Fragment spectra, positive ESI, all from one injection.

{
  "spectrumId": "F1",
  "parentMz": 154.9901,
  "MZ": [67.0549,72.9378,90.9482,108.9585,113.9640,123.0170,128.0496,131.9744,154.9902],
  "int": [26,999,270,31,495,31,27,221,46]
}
Reads as inorganic or metal-containing ion. (p = 0.80). RT 8.6 min.

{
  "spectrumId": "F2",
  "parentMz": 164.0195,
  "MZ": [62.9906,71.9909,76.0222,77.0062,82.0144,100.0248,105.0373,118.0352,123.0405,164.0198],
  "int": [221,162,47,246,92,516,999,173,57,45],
  "annotation": ["CH3OS+","C2H2NS+","C2H6NS+","C2H5OS+","","","C4H9OS+","","","C5H10NOS2+ (precursor)"]
}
Likely Iberin, C[S+]([O-])CCCN=C=S (C5H9NOS2, [M+H]+). Likely class: Sulfoxides. (p = 0.79). RT 8.6 min.
Chance of each structure for C5H9NOS2 [M+H]+: Iberin, C[S+]([O-])CCCN=C=S, p=79%; none of these, p=21%

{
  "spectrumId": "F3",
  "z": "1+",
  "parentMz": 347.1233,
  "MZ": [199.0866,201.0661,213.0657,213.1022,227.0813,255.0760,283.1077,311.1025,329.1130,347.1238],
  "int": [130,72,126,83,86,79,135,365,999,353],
  "annotation": ["C12H11N2O+","C11H9N2O2+","C12H9N2O2+","C13H13N2O+","C13H11N2O2+","","C16H15N2O3+","C17H15N2O4+","C17H17N2O5+","C17H19N2O6+ (precursor)"]
}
C17H19N2O6+; most likely C17H18N2O6 as [M+H]+. No structure assigned. (p = 0.89). RT 8.6 min.

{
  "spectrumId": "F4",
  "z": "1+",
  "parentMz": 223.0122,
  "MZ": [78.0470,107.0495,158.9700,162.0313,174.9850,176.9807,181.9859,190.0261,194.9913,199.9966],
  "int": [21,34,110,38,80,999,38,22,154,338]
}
Reads as metal adduct ion. (p = 0.66). RT 8.6 min.

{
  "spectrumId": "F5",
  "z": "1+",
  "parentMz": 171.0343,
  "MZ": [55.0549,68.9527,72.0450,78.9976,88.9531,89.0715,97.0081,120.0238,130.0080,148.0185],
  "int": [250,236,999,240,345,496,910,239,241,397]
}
Fragments with one fitting formula: 55.0549 C4H7+. RT 8.7 min.

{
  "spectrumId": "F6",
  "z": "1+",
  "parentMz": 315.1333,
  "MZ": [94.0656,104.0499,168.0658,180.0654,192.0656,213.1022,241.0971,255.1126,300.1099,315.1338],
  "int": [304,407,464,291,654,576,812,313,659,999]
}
Mass differences fit C2H4O2 to 255.1126. Fragments with one fitting formula: 168.0658 C8H10NO3+, 104.0499 C7H6N+, 94.0656 C6H8N+. RT 8.7 min.

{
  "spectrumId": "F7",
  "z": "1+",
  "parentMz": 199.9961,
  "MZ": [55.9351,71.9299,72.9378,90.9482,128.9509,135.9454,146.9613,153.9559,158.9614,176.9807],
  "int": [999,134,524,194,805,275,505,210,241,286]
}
Reads as inorganic or metal-containing ion. (p = 0.80). RT 8.7 min.

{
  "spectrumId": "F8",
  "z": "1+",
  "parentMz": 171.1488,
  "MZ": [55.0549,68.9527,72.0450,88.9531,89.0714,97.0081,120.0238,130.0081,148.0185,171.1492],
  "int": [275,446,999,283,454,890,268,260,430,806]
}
Tentatively 3-Cyclohexyl-1,1-dimethylurea, CN(C)C(=O)NC1CCCCC1 (C9H18N2O, [M+H]+). Some main peaks are unassigned, so the spectrum may be mixed. RT 8.7 min.

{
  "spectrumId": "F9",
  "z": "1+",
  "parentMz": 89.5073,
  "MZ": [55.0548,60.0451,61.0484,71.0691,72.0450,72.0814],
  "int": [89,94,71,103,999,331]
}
No annotation. RT 8.7 min.

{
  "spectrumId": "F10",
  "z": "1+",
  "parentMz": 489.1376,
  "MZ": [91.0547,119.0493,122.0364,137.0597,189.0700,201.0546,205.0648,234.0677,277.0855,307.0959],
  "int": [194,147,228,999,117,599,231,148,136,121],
  "annotation": ["C7H7+ benzyl/tropylium","C8H7O+","C7H6O2+•","C8H9O2+","C15H9+","C12H9O3+","C15H9O+","C16H10O2+•","",""]
}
Likely COc1cc(C2Oc3c(OC)cc(C=CC(=O)OC(CC(=O)O)C(=O)O)cc3C2CO)ccc1O (C24H24O11, [M+H]+). Likely class: 2-arylbenzofuran flavonoids. (p = 0.72). RT 8.7 min.
Chance of each structure for C24H24O11 [M+H]+: COc1cc(C2Oc3c(OC)cc(C=CC(=O)OC(CC(=O)O)C(=O)O)cc3C2CO)ccc1O, p=72%; none of these, p=28%

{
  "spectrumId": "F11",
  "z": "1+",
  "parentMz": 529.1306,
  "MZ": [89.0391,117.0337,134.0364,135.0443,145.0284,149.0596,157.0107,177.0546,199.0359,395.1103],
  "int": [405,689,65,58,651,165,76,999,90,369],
  "annotation": ["C7H5+","C8H5O+","","C8H7O2+","C9H5O2+","C9H9O2+","C4H6NaO5+","C10H9O3+","","C20H20NaO7+"]
}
Tentatively Feruloylmalate(4-O-8)Coniferyl alcohol-2, COc1cc(C(O)C(CO)Oc2ccc(C=CC(=O)OC(CC(=O)O)C(=O)O)cc2OC)ccc1O or a related isomer (C24H26O12, [M+Na]+). (p = 0.54). RT 8.7 min.

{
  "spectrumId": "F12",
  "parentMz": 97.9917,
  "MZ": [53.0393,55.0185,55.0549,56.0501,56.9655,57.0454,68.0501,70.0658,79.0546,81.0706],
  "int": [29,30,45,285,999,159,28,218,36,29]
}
Not annotated. RT 8.8 min.

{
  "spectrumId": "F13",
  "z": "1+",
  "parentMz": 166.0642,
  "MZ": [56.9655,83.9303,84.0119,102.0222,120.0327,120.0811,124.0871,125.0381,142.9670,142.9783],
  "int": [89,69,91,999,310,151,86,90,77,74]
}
Likely calcium adduct ion: CaC6H15ONa+. (p = 0.57). RT 8.8 min.

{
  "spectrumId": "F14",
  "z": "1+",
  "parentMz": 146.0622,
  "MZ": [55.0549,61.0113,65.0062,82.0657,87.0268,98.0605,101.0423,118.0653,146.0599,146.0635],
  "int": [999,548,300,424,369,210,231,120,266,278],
  "annotation": ["C4H7+","C2H5S+","CH5OS+","C5H8N+","C4H7S+","C5H8NO+","C5H9S+","","","C6H12NOS+ (precursor)"]
}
C6H12NOS+; most likely C6H11NOS as [M+H]+. No structure assigned. (p = 0.85). RT 8.8 min.

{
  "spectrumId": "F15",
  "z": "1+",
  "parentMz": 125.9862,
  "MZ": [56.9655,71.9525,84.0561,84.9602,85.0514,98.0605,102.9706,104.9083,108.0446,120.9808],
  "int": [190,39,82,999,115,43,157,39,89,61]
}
Likely calcium adduct ion: CaC3H4NO2+. (p = 0.65). RT 8.8 min.

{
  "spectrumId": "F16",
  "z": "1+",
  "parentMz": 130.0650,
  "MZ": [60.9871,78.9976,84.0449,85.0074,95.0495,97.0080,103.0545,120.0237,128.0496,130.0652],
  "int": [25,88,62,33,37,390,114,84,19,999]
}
Ion formula C9H8N+; adduct and structure open. RT 8.8 min.

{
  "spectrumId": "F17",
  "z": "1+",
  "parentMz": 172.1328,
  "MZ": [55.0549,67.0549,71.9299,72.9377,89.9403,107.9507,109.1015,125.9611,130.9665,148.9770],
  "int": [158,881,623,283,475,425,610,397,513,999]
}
Ion formula C9H18NO2+; adduct and structure open. Some main peaks are unassigned, so the spectrum may be mixed. RT 8.8 min.

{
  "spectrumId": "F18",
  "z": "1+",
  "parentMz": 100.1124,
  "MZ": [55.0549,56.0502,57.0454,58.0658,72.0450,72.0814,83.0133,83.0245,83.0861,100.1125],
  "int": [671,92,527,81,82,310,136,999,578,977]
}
Ion formula probably C6H14N+. RT 8.8 min.

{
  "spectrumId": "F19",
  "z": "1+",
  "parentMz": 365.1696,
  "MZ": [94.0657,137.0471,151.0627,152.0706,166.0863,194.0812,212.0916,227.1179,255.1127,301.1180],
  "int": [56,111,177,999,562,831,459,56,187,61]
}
Candidate ion formulas, none certain: C18H25N2O6+ (71% of fragment height). Fragments with one fitting formula: 152.0706 C8H10NO2+, 94.0657 C6H8N+. RT 8.8 min.

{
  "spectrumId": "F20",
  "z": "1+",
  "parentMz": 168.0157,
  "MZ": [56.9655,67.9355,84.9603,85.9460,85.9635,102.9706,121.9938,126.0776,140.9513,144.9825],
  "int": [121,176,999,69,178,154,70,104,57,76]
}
Reads as inorganic or metal-containing ion. (p = 0.80). RT 8.8 min.

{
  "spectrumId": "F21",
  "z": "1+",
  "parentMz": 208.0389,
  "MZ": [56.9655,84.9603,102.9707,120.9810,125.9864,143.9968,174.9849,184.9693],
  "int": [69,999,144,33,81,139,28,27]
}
Reads as inorganic or metal-containing ion. (p = 0.80). RT 8.8 min.

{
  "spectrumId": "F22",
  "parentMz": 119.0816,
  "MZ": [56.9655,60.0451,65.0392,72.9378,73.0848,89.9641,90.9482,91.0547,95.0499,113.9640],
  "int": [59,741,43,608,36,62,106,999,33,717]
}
Ion formula probably C4H11N2O2+. Some main peaks are unassigned, so the spectrum may be mixed. RT 8.8 min.

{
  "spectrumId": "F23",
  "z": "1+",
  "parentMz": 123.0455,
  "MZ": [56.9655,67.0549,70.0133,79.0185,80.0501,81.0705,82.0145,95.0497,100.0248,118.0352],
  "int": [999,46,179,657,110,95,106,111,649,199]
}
Fragments with one fitting formula: 95.0497 C6H7O+, 79.0185 C5H3O+. RT 8.9 min.

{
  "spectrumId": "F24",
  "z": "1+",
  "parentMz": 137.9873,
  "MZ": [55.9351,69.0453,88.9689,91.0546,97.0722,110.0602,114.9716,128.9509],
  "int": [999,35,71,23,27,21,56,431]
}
Reads as inorganic or metal-containing ion. (p = 0.80). RT 8.9 min.

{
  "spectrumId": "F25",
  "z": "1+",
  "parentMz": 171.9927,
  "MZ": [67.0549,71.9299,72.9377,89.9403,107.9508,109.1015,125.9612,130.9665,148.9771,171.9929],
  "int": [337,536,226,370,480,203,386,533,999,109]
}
Reads as inorganic or metal-containing ion. (p = 0.80). RT 8.9 min.

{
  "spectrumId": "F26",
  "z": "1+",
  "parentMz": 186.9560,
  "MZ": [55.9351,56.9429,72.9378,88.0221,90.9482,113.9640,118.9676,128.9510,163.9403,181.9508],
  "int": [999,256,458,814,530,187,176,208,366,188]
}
Reads as inorganic or metal-containing ion. (p = 0.80). RT 8.9 min.

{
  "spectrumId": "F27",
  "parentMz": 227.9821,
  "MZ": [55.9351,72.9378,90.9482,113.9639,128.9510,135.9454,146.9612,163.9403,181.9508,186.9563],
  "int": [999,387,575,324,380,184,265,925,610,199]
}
Reads as inorganic or metal-containing ion. (p = 0.80). RT 8.9 min.

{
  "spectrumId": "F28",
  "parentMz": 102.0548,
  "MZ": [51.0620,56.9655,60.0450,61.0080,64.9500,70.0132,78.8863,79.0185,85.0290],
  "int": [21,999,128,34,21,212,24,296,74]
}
Ion formula probably C4H8NO2+. Some main peaks are unassigned, so the spectrum may be mixed. RT 8.9 min.

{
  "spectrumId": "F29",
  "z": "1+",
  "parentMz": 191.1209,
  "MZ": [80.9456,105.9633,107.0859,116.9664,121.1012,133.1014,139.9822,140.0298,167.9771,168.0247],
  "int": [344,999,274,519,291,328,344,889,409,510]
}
Not annotated. RT 8.9 min.

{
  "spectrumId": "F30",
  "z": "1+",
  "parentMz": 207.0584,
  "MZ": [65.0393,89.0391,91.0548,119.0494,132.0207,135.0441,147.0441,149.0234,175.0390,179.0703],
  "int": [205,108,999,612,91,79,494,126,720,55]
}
Fragments with one fitting formula: 91.0548 C7H7+, 89.0391 C7H5+, 65.0393 C5H5+. Commonly read as 91.0548 (benzyl or tropylium), though other structures fit. RT 8.9 min.

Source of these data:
Organism: Arabidopsis thaliana
Acquired on: Q Exactive
Treatment: wounding
Extract: methanol-water (1:1)
Method: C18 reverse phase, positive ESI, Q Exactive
Setting: far-red enriched light
Material: leaves
Genotype: wild type (Col)
Time: 3 h after wounding
Project: Athaliana WT mutant 0-6h positive mode
